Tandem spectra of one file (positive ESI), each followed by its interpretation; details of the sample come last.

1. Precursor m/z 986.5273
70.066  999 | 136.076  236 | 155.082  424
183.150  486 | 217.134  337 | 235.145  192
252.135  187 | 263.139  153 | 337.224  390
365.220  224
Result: Low-mass fragments fit 155.082 C7H11N2O2+, 136.076 C8H10NO+, 70.066 C4H8N+. Retention time: 416 s.

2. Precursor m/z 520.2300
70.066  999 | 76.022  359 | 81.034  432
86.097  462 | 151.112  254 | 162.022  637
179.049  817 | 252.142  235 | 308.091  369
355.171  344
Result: Best ion formula, uncertain: C22H38N3O9S+. Confidence 0.58. Retention time: 373 s.
Chance of each structure for C22H37N3O9S [M+H]+: 8% CCCCCC(O)C(O)C=CC(CC=O)SCC(NC(=O)CCC(N)C(=O)O)C(=O)NCC(=O)O (in silico); 3% CCCCCC(O)C=CC(O)C(CC=O)SCC(NC(=O)CCC(N)C(=O)O)C(=O)NCC(=O)O (in silico); 89% not listed
Peaks: 70.066 = C4H8N+; 76.022 = C2H6NS+; 81.034 = C5H5O+; 86.097 = C5H12N+; 151.112 = C10H15O+; 162.022 = C5H8NO3S+; 252.142 = C14H22NOS+; 308.091 = C10H18N3O6S+; 355.171 = C13H27N2O9+

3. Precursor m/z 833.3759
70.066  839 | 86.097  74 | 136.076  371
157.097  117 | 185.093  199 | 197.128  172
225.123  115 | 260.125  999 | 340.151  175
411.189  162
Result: Low-mass fragments fit 157.097 C7H13N2O2+, 136.076 C8H10NO+, 86.097 C5H12N+, 70.066 C4H8N+. Retention time: 357 s.

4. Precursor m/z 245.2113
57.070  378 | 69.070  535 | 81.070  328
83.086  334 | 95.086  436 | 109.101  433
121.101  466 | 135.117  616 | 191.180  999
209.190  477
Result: Neutral losses: 2 H2O to 209.190, 3 H2O to 191.180. Low-mass fragments fit 83.086 C6H11+, 69.070 C5H9+, 57.070 C4H9+. Retention time: 684 s.

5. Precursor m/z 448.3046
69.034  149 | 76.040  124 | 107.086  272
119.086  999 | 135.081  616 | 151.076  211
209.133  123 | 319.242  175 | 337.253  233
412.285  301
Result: Tentatively glycocholic acid, CC(CCC(=O)NCC(=O)O)C1CCC2C3C(O)CC4CC(O)CCC4(C)C3CC(O)C12C (C26H43NO6, [M+H-H2O]+). Likely class: Steroids and steroid derivatives. Confidence 0.65. Retention time: 559 s.
Chance of each structure for C26H43NO6 [M+H-H2O]+: 65% glycocholic acid, CC(CCC(=O)NCC(=O)O)C1CCC2C3C(O)CC4CC(O)CCC4(C)C3CC(O)C12C; 7% CC(CCC(=O)NCC(=O)O)C1CCC2C3(O)CCC4CC(O)CCC4(C)C3CC(O)C12C; 28% not listed
Peaks: 69.034 = C4H5O+; 76.040 = C2H6NO2+; 107.086 = C8H11+; 119.086 = C9H11+; 135.081 = C9H11O+; 151.076 = C9H11O2+; 209.133 = C16H17+; 319.242 = C24H31+; 337.253 = C24H33O+; 412.285 = C26H38NO3+ (2 H2O lost)

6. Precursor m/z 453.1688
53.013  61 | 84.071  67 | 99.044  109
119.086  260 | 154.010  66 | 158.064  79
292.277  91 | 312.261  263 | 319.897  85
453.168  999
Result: Low-mass fragments fit 119.086 C9H11+, 99.044 C5H7O2+, 53.013 C2HN2+. Retention time: 671 s.

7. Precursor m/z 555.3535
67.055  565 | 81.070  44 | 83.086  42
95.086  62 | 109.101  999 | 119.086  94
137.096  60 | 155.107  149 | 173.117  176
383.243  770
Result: Best ion formula, uncertain: C30H51O9+. Retention time: 718 s.
Peaks: 67.055 = C5H7+; 81.070 = C6H9+; 83.086 = C6H11+; 95.086 = C7H11+; 109.101 = C8H13+; 119.086 = C9H11+; 137.096 = C9H13O+; 155.107 = C9H15O2+; 173.117 = C9H17O3+; 383.243 = C21H35O6+

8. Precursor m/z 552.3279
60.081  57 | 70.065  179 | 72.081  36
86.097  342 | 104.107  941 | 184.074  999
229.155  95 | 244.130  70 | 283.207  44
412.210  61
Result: A weak lead: LPC 18:2;O2, C26H50NO9P, [M+H]+. Confidence 0.88. Retention time: 454 s.
Peaks: 60.081 = C3H10N+; 70.065 = C4H8N+; 86.097 = C5H12N+; 104.107 = C5H14NO+; 184.074 = C5H15NO4P+; 283.207 = C20H27O+; 412.210 = C17H35NO8P+

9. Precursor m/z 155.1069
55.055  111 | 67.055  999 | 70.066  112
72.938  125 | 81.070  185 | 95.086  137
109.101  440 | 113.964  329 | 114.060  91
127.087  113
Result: Neutral losses: CH2O2 to 109.101, C2H4O2 to 95.086. Low-mass fragments fit 127.087 C6H11N2O+, 109.101 C8H13+, 95.086 C7H11+, 81.070 C6H9+, 67.055 C5H7+, 55.055 C4H7+. Retention time: 681 s.

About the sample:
Source: Bacteroides thetaiotaomicron
Mass spectrometer: Q Exactive
Study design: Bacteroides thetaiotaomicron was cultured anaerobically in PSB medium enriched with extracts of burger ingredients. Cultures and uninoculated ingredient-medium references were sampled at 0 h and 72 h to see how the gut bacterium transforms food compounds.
Medium: PSB
Treatment: Beef extract
Time: 0 h
Strain: VPI-5482
Method: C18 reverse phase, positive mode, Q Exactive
Extract: C18 SPE, methanol-water (1:1)
Data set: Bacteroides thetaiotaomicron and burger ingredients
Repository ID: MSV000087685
